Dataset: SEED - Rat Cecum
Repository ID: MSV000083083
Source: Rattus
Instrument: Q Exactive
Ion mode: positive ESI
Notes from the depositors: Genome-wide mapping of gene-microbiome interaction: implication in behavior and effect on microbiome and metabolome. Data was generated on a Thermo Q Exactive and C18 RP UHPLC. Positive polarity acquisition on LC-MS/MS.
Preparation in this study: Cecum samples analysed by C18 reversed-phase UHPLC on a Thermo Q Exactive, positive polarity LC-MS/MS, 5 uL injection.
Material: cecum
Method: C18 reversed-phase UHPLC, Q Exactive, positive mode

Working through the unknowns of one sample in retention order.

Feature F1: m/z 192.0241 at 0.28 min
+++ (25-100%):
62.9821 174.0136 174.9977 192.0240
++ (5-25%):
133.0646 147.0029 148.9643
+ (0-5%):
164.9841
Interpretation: Losses from the precursor: NH3 to 174.9977, H2O to 174.0136, CH3NO to 147.0029, C5H7NO3 to 62.9821. No confident formula. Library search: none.

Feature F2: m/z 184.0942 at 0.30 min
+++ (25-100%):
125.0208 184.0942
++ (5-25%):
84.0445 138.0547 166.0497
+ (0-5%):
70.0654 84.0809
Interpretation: Tentatively Carnitine, C[N+](C)(C)CC(O)CC(=O)O (C7H15NO3, [M+Na]+).
Ranked candidates for C7H16NO3 [M+Na]+: Carnitine, C[N+](C)(C)CC(O)CC(=O)O: 67%; other: 33%
Assigned peaks: 70.0654: C4H8N+ loss of C3H7NaO3; 84.0445: C4H6NO+ loss of C3H9NaO2; 84.0809: C5H10N+ loss of C2H5NaO3; 125.0208: C4H6NaO3+ loss of C3H9N; 184.0942: C7H15NNaO3+ (precursor)

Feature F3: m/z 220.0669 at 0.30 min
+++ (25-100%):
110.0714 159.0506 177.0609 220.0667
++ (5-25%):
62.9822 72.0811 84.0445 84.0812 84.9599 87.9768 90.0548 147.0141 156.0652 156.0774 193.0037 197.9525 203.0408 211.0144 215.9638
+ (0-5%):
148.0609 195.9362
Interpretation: Losses from the precursor: NH3 to 203.0408, HNCO to 177.0609. No confident formula. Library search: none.

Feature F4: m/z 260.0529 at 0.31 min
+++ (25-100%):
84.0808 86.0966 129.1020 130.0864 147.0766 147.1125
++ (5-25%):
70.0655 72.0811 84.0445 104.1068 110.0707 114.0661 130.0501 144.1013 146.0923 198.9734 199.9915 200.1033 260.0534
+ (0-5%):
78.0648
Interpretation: Ion formula probably C11H11NNaO5+. This ion alone may not settle the call.

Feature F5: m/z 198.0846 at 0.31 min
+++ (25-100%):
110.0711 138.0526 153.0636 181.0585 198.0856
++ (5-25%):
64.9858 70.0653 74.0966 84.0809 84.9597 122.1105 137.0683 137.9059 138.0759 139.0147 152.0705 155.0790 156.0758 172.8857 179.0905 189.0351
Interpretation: Likely Citrulline, NC(=O)NCCCC(N)C(=O)O (C6H13N3O3, [M+Na]+). Class: Carboxylic acids and derivatives.
Ranked candidates for C6H13N3O3 [M+Na]+: Citrulline, NC(=O)NCCCC(N)C(=O)O: 85%; other: 15%
Assigned peaks: 70.0653: C4H8N+ loss of C2H5N2NaO3; 74.0966: C4H12N+ loss of C2HN2NaO3; 84.0809: C5H10N+ loss of CH3N2NaO3; 110.0711: C5H8N3+ loss of CH5NaO3; 137.0683: C5H10N2NaO+ loss of CH3NO2; 138.0526: C5H9NNaO2+ loss of CH4N2O; 153.0636: C5H10N2NaO2+ loss of CH3NO; 155.0790: C5H12N2NaO2+ loss of HNCO; 181.0585: C6H10N2NaO3+ loss of NH3; 198.0856: C6H13N3NaO3+ (precursor)

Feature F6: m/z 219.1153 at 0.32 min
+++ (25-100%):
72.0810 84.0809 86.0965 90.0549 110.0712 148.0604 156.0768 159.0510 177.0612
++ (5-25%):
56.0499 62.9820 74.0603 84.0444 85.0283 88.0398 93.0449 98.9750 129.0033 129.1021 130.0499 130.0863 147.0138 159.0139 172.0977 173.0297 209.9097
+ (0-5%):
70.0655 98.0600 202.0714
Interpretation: By mass alone: 130.0863 C6H12NO2+, 129.1021 C6H13N2O+, 90.0549 C3H8NO2+, 88.0398 C3H6NO2+, 86.0965 C5H12N+, 85.0283 C4H5O2+, 84.0809 C5H10N+, 84.0444 C4H6NO+, 74.0603 C3H8NO+, 72.0810 C4H10N+, 56.0499 C3H6N+. No confident formula. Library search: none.

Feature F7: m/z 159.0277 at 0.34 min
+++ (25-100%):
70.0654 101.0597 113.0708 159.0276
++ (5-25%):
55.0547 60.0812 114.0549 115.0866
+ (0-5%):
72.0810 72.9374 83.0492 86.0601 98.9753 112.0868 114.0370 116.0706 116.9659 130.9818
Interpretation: Ion formula probably C5H4N4NaO+. Possibly formed in the source. Much of the strong signal is not assigned to this ion.

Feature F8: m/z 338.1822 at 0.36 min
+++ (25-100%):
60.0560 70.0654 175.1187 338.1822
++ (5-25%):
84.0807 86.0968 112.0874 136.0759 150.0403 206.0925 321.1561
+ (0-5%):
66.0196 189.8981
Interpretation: Tentatively Arginyltyrosine, N=C(N)NCCCC(N)C(=O)NC(Cc1ccc(O)cc1)C(=O)O or a related isomer (C15H23N5O4, [M+H]+). Class: Carboxylic acids and derivatives.
Ranked candidates for C15H23N5O4 [M+H]+: Arginyltyrosine, N=C(N)NCCCC(N)C(=O)NC(Cc1ccc(O)cc1)C(=O)O: 25%; Kyotorphin, N=C(N)NCCCC(NC(=O)C(N)Cc1ccc(O)cc1)C(=O)O: 10%; other: 65%
Assigned peaks: 70.0654: C4H8N+; 84.0807: C5H10N+; 86.0968: C5H12N+; 112.0874: C5H10N3+; 136.0759: C8H10NO+; 150.0403: C5H4N5O+ loss of C10H20O3; 175.1187: C6H15N4O2+ loss of C9H9NO2; 206.0925: C10H12N3O2+ loss of C5H12N2O2; 321.1561: C15H21N4O4+ loss of NH3; 338.1822: C15H24N5O4+ (precursor)
